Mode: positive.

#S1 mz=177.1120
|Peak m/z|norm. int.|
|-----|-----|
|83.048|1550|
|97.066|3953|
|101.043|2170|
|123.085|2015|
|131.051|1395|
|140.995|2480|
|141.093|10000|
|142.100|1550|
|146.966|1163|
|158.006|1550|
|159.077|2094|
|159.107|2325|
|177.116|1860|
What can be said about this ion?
Ion formula probably C8H17O4+. tR 1.1 min.

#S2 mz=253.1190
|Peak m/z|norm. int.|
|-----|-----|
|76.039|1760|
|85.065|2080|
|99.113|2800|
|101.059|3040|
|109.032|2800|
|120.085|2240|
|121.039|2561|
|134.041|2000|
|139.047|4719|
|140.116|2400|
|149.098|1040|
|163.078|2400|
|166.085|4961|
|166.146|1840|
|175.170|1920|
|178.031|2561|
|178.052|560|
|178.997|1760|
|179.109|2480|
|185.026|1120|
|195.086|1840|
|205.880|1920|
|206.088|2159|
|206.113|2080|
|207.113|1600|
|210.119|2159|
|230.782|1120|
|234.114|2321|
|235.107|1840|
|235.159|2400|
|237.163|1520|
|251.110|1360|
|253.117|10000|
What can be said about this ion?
Losses from the precursor: H2O to 235.107, CH2O2 to 207.113. Small ions: 76.039 C2H6NO2+. tR 1.2 min.

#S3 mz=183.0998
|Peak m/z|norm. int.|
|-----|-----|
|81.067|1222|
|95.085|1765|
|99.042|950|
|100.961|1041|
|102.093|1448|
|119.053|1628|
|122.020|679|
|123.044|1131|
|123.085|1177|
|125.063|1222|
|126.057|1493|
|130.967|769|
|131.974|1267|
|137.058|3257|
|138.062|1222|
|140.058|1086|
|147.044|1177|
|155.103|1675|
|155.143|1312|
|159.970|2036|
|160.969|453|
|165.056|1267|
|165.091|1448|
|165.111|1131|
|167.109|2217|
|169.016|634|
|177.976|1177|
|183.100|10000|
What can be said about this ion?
Ion formula probably C10H15O3+. A better scan would help confirm this. Much of the strong signal is not assigned to this ion. tR 1.2 min.

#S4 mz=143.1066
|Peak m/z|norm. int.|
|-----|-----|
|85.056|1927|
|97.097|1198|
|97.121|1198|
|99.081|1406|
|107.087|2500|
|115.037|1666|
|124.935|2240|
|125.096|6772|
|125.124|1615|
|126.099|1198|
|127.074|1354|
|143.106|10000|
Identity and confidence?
C8H15O2+; most likely C8H14O2 as [M+H]+. No structure assigned. tR 1.3 min.
Structure candidates for C8H14O2 [M+H]+, most likely first: 11% 6-methyl-7,9-dioxabicyclo[4.2.1]nonane, CC12CCCCC(CO1)O2; 5% 2,3,3a,4,5,6,7,7a-octahydro-1-benzofuran-2-ol, OC1CC2CCCCC2O1; 5% 4-butyloxolan-2-one, CCCCC1COC(=O)C1; 4% gamma-Octanolactone, CCCCC1CCC(=O)O1; 75% not listed
Annotated peaks: 99.081 C6H11O+; 107.087 C8H11+; 125.096 C8H13O+; 127.074 C7H11O2+; 143.106 C8H15O2+ precursor

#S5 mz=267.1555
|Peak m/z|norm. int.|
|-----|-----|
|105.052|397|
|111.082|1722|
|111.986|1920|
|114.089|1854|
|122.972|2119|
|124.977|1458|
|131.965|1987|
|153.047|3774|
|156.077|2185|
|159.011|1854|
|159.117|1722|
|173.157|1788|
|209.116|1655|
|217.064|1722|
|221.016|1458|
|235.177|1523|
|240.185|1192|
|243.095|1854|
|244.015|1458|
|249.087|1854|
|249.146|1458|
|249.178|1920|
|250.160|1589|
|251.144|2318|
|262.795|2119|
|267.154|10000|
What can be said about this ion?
Losses from the precursor: H2O to 249.146. Small ions: 111.082 C7H11O+. tR 1.3 min.

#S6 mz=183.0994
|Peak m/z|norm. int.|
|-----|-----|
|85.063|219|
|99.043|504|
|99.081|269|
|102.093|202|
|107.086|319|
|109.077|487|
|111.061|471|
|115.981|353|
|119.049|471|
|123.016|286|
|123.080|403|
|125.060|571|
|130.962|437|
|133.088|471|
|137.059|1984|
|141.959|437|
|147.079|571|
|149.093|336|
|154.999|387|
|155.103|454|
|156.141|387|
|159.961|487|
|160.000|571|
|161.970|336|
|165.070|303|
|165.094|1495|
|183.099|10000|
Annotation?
Losses from the precursor: 2 H2O to 147.079, C2H6O to 137.059. Small ions: 109.077 C6H9N2+. tR 1.3 min.

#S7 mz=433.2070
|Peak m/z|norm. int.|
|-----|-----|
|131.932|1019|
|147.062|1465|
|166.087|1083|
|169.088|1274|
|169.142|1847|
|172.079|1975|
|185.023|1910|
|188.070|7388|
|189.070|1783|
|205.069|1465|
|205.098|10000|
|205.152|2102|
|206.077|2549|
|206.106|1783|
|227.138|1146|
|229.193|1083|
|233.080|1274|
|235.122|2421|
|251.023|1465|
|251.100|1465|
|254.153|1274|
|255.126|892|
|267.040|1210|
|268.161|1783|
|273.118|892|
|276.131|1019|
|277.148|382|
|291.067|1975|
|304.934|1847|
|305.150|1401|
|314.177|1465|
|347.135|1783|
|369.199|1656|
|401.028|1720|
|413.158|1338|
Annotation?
Ion formula probably C26H29N2O4+. A better scan would help confirm this. tR 1.3 min.
Annotated peaks: 166.087 C9H12NO2+; 169.088 C9H13O3+; 188.070 C11H10NO2+; 205.098 C11H13N2O2+; 227.138 C11H19N2O3+; 233.080 C13H13O4+; 235.122 C16H15N2+; 251.100 C12H15N2O4+; 254.153 C17H20NO+; 291.067 C18H11O4+; 305.150 C16H21N2O4+; 314.177 C19H24NO3+; 369.199 C25H25N2O+

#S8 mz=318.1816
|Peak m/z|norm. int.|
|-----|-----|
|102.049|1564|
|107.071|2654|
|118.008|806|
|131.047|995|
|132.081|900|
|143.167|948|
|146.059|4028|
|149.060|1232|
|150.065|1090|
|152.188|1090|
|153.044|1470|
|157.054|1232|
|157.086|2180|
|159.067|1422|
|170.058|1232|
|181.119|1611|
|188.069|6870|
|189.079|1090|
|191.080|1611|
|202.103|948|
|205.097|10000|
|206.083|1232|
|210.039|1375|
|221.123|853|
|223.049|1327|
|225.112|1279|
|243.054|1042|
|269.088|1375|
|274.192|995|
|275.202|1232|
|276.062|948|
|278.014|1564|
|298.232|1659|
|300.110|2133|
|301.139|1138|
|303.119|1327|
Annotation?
[M+H]+ of C17H23N3O3; a weak lead is H-ile-trp-oh, CCC(C)C(N)C(=O)NC(Cc1c[nH]c2ccccc12)C(=O)O or something close to it. tR 1.3 min.
Structure candidates for C17H23N3O3 [M+H]+, most likely first: 21% H-ile-trp-oh, CCC(C)C(N)C(=O)NC(Cc1c[nH]c2ccccc12)C(=O)O; 4% 2-(6-aminohexanoylamino)-3-(1H-indol-3-yl)propanoic acid, NCCCCCC(=O)NC(Cc1c[nH]c2ccccc12)C(=O)O (in silico); 4% Leu-Trp, CC(C)CC(N)C(=O)NC(Cc1c[nH]c2ccccc12)C(=O)O; 71% not listed
Annotated peaks: 107.071 C4H11O3+; 131.047 C4H7N2O3+; 132.081 C9H10N+; 146.059 C9H8NO+; 149.060 C9H9O2+; 150.065 C7H8N3O+; 157.086 C8H13O3+; 170.058 C6H8N3O3+; 188.069 C11H10NO2+; 191.080 C10H11N2O2+; 205.097 C11H13N2O2+; 206.083 C11H12NO3+; 274.192 C16H24N3O+

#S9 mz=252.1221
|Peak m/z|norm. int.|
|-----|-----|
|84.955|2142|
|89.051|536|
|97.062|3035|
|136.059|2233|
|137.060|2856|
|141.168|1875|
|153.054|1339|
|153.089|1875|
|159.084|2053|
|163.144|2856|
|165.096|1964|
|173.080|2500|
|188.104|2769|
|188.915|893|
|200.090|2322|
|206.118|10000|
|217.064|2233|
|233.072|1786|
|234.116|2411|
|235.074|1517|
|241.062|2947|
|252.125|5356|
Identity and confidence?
Ion formula probably C13H18NO4+. tR 1.3 min.

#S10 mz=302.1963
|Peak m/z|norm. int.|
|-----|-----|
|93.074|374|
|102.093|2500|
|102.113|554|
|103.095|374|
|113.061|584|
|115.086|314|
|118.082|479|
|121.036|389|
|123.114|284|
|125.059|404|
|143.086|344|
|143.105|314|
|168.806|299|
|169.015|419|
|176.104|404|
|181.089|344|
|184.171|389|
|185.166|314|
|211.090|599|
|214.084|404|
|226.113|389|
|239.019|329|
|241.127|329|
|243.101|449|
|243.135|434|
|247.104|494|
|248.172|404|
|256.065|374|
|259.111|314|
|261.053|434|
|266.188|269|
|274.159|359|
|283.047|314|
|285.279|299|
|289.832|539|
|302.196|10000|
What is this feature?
Ion formula C15H28NO5+; adduct and structure open. A better scan would help confirm this. tR 1.4 min.

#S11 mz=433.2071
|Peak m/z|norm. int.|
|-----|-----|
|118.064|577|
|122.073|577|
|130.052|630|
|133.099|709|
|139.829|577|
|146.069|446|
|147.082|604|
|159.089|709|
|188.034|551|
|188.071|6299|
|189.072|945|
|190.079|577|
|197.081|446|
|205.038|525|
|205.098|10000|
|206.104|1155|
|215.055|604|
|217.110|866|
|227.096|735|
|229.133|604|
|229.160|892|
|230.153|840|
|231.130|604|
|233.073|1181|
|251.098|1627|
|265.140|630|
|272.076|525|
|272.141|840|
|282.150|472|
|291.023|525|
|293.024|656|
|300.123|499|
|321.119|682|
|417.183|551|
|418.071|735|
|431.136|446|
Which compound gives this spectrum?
Ion formula probably C26H29N2O4+. A better scan would help confirm this. tR 1.4 min.
Annotated peaks: 118.064 C8H8N+; 147.082 C10H11O+; 188.034 C10H6NO3+; 188.071 C11H10NO2+; 197.081 C10H13O4+; 205.098 C11H13N2O2+; 229.133 C14H17N2O+; 229.160 C16H21O+; 230.153 C15H20NO+; 233.073 C15H9N2O+; 282.150 C18H20NO2+; 300.123 C17H18NO4+; 417.183 C25H25N2O4+

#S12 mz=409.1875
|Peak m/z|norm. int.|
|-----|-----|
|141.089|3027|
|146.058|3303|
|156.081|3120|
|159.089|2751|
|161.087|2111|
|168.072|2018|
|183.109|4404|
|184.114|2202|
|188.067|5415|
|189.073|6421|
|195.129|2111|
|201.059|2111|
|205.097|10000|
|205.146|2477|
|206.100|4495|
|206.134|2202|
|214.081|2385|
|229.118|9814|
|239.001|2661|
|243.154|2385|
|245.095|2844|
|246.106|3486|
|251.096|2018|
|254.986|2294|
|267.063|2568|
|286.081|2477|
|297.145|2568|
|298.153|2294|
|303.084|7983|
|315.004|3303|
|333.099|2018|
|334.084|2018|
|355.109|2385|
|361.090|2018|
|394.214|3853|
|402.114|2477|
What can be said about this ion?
Ion formula probably C22H25N4O4+. A better scan would help confirm this. tR 1.4 min.
Annotated peaks: 156.081 C11H10N+; 183.109 C4H15N4O4+; 188.067 C6H10N3O4+; 205.097 C11H13N2O2+; 214.081 C8H12N3O4+; 229.118 C10H17N2O4+; 245.095 C18H13O+; 251.096 C14H11N4O+; 267.063 C16H11O4+; 286.081 C14H12N3O4+; 298.153 C17H20N3O2+

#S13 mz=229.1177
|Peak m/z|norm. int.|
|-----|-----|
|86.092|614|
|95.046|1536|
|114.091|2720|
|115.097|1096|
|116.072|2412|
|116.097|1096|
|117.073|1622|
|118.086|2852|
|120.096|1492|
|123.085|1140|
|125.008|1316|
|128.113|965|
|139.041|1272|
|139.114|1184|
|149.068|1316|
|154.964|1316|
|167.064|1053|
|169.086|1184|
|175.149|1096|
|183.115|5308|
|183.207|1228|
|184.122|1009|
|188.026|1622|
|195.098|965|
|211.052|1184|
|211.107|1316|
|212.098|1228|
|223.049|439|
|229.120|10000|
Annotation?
[M+H]+ of C10H16N2O4; a weak lead is Pyroglutamylvaline, CC(C)C(NC(=O)C1CCC(=O)N1)C(=O)O or something close to it. A better scan would help confirm this. tR 1.4 min.
Structure candidates for C10H16N2O4 [M+H]+, most likely first: 50% Pyroglutamylvaline, CC(C)C(NC(=O)C1CCC(=O)N1)C(=O)O; 50% not listed
Annotated peaks: 114.091 C6H12NO+; 116.072 C5H10NO2+; 118.086 C5H12NO2+; 169.086 C9H13O3+; 183.115 C9H15N2O2+; 211.107 C10H15N2O3+; 229.120 C10H17N2O4+ precursor

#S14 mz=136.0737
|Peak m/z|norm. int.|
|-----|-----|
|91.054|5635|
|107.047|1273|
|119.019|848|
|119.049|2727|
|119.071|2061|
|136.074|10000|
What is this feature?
Ion formula probably C6H11NNaO+. A better scan would help confirm this. tR 1.4 min.

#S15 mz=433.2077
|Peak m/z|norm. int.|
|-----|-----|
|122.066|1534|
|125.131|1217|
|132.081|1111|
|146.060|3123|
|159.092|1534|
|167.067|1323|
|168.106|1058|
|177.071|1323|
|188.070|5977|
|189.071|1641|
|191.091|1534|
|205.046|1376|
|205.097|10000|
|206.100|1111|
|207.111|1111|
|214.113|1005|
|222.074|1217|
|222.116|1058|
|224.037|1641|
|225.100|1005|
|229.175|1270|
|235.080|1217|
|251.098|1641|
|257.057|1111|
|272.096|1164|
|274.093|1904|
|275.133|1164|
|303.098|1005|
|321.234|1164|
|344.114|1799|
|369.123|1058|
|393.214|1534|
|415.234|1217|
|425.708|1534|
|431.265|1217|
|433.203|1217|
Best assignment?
Ion formula probably C26H29N2O4+. A better scan would help confirm this. tR 1.4 min.
Annotated peaks: 132.081 C9H10N+; 146.060 C9H8NO+; 159.092 C10H11N2+; 177.071 C14H9+; 188.070 C11H10NO2+; 205.097 C11H13N2O2+; 207.111 C11H15N2O2+; 222.074 C11H12NO4+

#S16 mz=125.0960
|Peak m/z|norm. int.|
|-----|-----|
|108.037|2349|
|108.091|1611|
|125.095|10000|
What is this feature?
Ion formula probably C8H13O+. A better scan would help confirm this. tR 1.4 min.

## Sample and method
Organism or sample type: Homo sapiens
Instrument: maXis
Study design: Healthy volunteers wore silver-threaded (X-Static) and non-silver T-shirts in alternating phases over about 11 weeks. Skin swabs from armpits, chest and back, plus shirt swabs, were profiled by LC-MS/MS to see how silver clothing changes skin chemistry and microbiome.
This injection: method: reverse phase C18, positive ESI, Maxis Impact II; material: skin swab, armpit; time: Week 11; clinical group: healthy
Project: Lululemon clothes study
